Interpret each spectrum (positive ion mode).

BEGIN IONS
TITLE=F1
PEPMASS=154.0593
110.0716 17
112.0404 26
113.0239 23
135.0465 24
136.0477 999 C4H7N3NaO+
137.0617 104
137.8801 13
154.0588 728 C4H9N3NaO2+ precursor
END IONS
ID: Likely Creatine, CN(CC(=O)O)C(=N)N (C4H9N3O2, [M+Na]+). Likely class: Carboxylic acids and derivatives. This scan alone may not settle the call. Estimated probability 0.72. Retention time: 18 s.
Candidates for C4H9N3O2 [M+Na]+, with the chance of each: Creatine, CN(CC(=O)O)C(=N)N 0.72; 2-carbamimidamidopropanoic acid, CC(NC(=N)N)C(=O)O 0.04; none of these 0.24

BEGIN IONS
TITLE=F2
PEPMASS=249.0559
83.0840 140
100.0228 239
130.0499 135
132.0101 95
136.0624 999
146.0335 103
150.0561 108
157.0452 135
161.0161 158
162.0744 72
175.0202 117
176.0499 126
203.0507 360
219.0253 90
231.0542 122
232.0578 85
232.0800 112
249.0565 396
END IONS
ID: Mass differences fit CH2O2 to 203.0507. Tentative formulas, best first: C8H13N2O5S+, score 0.28. Retention time: 36 s.

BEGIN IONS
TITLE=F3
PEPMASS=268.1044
86.0952 90
119.0339 79 C4H7O4+
133.0158 73
136.0630 999 C5H6N5+
137.0441 259
145.0559 73
152.0625 64
186.1343 61
207.0644 76
207.9478 67
210.0942 93
212.1045 76 C9H14N3O3+
240.1762 79
243.9838 102
249.0338 79
250.0943 96 C10H12N5O3+
255.0047 99
268.1083 172 C10H14N5O4+ precursor
END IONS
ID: [M+H]+ of C10H13N5O4; a weak lead is Adenosine, Nc1ncnc2c1ncn2C1OC(CO)C(O)C1O or something close to it. Likely class: Purine nucleosides. Estimated probability 0.55. Retention time: 92 s.
Candidates for C10H13N5O4 [M+H]+, with the chance of each: Adenosine, Nc1ncnc2c1ncn2C1OC(CO)C(O)C1O 0.23; 2-(6-aminopurin-9-yl)-5-methoxyoxolane-3,4-diol, COC1OC(n2cnc3c(N)ncnc32)C(O)C1O 0.07; Nc1nncc2c1ncn2C1OC(CO)C(O)C1O 0.03; none of these 0.67

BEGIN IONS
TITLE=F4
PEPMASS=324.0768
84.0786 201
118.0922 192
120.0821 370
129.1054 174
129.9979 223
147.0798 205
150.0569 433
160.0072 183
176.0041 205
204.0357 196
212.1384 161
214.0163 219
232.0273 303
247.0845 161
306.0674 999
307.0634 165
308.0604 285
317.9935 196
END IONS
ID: Mass differences fit H2O to 306.0674. By mass alone: 120.0821 C8H10N+. Often a marker: 120.0821 (phenylalanine immonium); isomers are possible. Retention time: 99 s.

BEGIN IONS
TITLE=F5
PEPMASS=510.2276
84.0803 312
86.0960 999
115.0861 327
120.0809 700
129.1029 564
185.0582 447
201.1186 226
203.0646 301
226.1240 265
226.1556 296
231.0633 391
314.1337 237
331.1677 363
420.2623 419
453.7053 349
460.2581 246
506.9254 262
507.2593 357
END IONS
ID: By mass alone: 115.0861 C5H11N2O+, 86.0960 C5H12N+, 84.0803 C5H10N+. Often a marker: 86.0960 (leucine or isoleucine immonium), 84.0803 (lysine or pipecolate immonium); isomers are possible. Retention time: 112 s.

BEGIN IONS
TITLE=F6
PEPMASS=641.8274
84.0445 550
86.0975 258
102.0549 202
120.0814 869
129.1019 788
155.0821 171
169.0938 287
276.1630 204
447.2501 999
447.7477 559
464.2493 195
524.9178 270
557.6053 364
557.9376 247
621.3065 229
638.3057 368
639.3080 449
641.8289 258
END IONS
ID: By mass alone: 120.0814 C8H10N+, 102.0549 C4H8NO2+, 86.0975 C5H12N+. Often a marker: 120.0814 (phenylalanine immonium); isomers are possible. Retention time: 124 s.

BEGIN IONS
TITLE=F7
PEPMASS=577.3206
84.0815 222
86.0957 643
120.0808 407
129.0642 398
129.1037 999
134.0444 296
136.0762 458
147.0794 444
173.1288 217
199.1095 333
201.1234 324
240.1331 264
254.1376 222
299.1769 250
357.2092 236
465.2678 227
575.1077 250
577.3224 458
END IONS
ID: By mass alone: 86.0957 C5H12N+, 84.0815 C5H10N+. Often a marker: 86.0957 (leucine or isoleucine immonium), 84.0815 (lysine or pipecolate immonium); isomers are possible. Retention time: 124 s.

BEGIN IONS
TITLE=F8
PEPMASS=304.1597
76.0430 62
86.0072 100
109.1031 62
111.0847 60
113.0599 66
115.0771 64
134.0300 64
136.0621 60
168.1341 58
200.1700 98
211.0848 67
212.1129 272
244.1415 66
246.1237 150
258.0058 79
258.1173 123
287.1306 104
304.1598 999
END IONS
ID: Mass differences fit C2H6O to 258.1173. By mass alone: 115.0771 C6H11O2+, 109.1031 C8H13+. Retention time: 145 s.

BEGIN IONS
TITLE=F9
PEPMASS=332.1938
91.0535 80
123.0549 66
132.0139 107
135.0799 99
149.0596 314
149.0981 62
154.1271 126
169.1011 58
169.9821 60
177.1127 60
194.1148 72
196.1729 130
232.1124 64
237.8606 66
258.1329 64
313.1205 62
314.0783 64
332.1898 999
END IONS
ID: Not annotated. Retention time: 165 s.

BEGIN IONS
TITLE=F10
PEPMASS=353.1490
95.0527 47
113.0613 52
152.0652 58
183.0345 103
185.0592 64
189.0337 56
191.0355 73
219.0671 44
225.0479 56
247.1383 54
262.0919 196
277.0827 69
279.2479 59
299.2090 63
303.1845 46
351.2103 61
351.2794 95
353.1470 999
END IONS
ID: By mass alone: 113.0613 C6H9O2+. Retention time: 168 s.

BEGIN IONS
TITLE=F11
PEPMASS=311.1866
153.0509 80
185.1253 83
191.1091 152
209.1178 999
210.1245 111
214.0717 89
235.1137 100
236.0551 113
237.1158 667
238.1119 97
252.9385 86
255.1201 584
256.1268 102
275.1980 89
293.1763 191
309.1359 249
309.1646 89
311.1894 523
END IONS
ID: Best ion formula, uncertain: C17H27O5+. Retention time: 188 s.

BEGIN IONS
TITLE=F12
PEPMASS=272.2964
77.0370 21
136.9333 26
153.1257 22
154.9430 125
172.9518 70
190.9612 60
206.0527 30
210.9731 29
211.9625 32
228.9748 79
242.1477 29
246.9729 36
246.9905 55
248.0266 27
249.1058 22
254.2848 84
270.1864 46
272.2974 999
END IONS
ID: Best ion formula, uncertain: C17H38NO+. This scan alone may not settle the call. Retention time: 229 s.

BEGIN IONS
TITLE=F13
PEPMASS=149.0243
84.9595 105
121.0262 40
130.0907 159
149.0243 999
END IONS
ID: Best ion formula, uncertain: C8H5O3+. May be an in-source fragment. Retention time: 282 s.

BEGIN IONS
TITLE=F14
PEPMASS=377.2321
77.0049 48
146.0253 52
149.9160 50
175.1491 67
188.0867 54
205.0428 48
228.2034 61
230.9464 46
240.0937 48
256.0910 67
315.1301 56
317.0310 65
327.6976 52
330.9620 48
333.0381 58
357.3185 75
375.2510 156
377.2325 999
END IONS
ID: Best ion formula, uncertain: C20H34NaO5+. This ion alone may not settle the call. Retention time: 293 s.

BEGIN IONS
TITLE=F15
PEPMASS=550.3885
86.0976 35 C5H12N+
91.0571 33
104.1091 184 C5H14NO+
125.0003 41 C2H6O4P+
136.0665 44
184.0738 734 C5H15NO4P+
337.1020 30
414.7148 28
418.9754 43
425.2093 30
445.3208 31
446.2965 29
519.5103 47
526.5078 34
527.4892 27
532.3746 61 C28H55NO6P+
537.9995 25
550.3875 999 C28H57NO7P+ precursor
END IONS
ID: Likely formula C28H56NO7P ([M+H]+, ion C28H57NO7P+). Likely class: Glycerophospholipids. Estimated probability 0.96. Retention time: 318 s.

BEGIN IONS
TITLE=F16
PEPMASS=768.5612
95.0864 165 C7H11+
97.1053 77
184.1022 79
189.0909 70 C12H13O2+
269.2281 68 C20H29+
274.1033 111
341.3040 123 C21H41O3+
342.3027 75 C20H40NO3+
521.4003 97 C28H58O6P+
546.5259 70 C36H68NO2+
605.2441 66
627.4250 68
627.5372 999 C41H71O4+
628.5375 379
629.5435 66
662.0570 77
753.0485 68
768.5574 381 C43H79NO8P+ precursor
END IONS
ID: Best ion formula, uncertain: C43H79NO8P+. Likely class: Glycerophospholipids. Estimated probability 0.78. Retention time: 331 s.

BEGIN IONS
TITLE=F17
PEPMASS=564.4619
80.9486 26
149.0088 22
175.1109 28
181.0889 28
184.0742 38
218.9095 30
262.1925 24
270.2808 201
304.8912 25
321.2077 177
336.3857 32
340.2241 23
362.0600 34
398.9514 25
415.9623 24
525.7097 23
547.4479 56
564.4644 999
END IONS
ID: Tentative formulas, best first: C34H62NO5+, score 0.24. Retention time: 345 s.

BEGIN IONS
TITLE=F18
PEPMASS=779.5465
119.0869 33
131.0862 44 C10H11+
146.9845 140
184.0754 44
327.1649 35
384.6909 31
385.2789 52 C25H37O3+
386.2762 72
401.1925 32
401.2666 999 C23H38NaO4+
401.3575 38
402.2715 348
486.1145 31
588.9194 34
601.5053 32
723.4943 30
776.5613 117
777.5652 111
END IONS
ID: Tentatively the lipid MG 20:4 (C23H38O4, [2M+Na]+). This ion alone may not settle the call. Estimated probability 0.52. Retention time: 349 s.

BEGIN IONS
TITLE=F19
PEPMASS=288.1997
80.9465 133
95.0500 121 C6H7O+
105.0713 175 C8H9+
107.0476 166
107.0714 92
115.9556 83
119.0859 999 C9H11+
135.0629 83
135.0825 304 C9H11O+
243.0216 100
244.9887 92
252.1106 146
252.2347 92
254.1337 100
268.2708 100
269.0038 121
273.1121 96
286.3160 350
END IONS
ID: Best ion formula, uncertain: C18H26NO2+. This scan alone may not settle the call. Estimated probability 0.89. Retention time: 351 s.

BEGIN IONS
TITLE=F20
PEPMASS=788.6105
125.0011 59 C2H6O4P+
164.0098 15
184.0406 15
184.0746 999 C5H15NO4P+
185.0786 134
186.0760 47 C8H12NO4+
367.1949 15
478.3322 16
504.3520 11
603.5327 77 C39H71O4+
604.5413 23
605.5538 62 C39H73O4+
606.5480 40 C38H72NO4+
651.5430 39
784.5750 135
785.5801 68
786.6028 308
788.6158 93 C44H87NO8P+ precursor
END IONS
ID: Likely formula C44H86NO8P ([M+H]+, ion C44H87NO8P+). Likely class: Glycerophospholipids. Estimated probability 0.90. Retention time: 450 s.

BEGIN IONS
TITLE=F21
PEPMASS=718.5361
142.0287 76
184.0748 710 C5H15NO4P+
215.0771 54
266.2617 52
343.1939 54 C21H27O4+
344.1950 68
349.0118 72
410.7730 66
411.2612 110
455.1320 92
497.8846 64
544.2134 62
577.5219 999 C37H69O4+
578.5208 353 C36H68NO4+
579.5190 136 C33H72O5P+
690.2978 56
703.2587 60
718.5391 443 C39H77NO8P+ precursor
END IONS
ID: Best ion formula, uncertain: C39H77NO8P+. Likely class: Glycerophospholipids. Estimated probability 0.83. Retention time: 456 s.

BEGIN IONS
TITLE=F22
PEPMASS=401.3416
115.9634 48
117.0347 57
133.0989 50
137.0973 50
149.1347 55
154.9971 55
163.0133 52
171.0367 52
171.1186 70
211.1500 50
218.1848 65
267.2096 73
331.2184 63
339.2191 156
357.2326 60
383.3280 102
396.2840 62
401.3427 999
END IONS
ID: Best ion formula, uncertain: C27H45O2+. Retention time: 499 s.

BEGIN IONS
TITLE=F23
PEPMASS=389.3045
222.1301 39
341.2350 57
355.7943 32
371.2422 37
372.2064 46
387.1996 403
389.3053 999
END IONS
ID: Best ion formula, uncertain: C25H41O3+. May be an in-source fragment. Retention time: 573 s.

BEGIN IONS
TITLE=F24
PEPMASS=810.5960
86.0971 36
124.9998 38
146.9821 49
184.0745 999 C5H15NO4P+
185.0808 32
605.5511 90
625.5194 36
627.5386 78 C41H71O4+
628.5447 46
629.5525 32
630.5551 34
751.5269 79 C43H76O8P+
752.5210 26
806.5665 43
807.5568 64
808.4780 23
808.5851 260
810.5928 331
END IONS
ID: Probably PC 38:4, C46H84NO8P, as [M+H]+. Estimated probability 0.74. Retention time: 584 s.

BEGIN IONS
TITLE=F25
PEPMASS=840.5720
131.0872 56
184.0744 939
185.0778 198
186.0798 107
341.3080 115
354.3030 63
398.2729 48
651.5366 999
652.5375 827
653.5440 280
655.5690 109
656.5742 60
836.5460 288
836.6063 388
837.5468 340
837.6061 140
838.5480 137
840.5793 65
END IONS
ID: Best ion formula, uncertain: C44H84NNaO10P+. This ion alone may not settle the call. Retention time: 633 s.

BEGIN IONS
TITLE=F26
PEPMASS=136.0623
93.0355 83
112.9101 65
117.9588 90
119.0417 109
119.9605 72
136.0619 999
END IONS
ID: The ion is C5H6N5+. This scan alone may not settle the call. Retention time: 710 s.

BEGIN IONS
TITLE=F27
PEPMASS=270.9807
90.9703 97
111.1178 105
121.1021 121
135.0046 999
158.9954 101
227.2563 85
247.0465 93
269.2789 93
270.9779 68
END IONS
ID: Unknown. Retention time: 860 s.

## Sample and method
Species: Mus musculus
Mass spectrometer: maXis
Material: brain
Treatment: saline, Streptococcus
Data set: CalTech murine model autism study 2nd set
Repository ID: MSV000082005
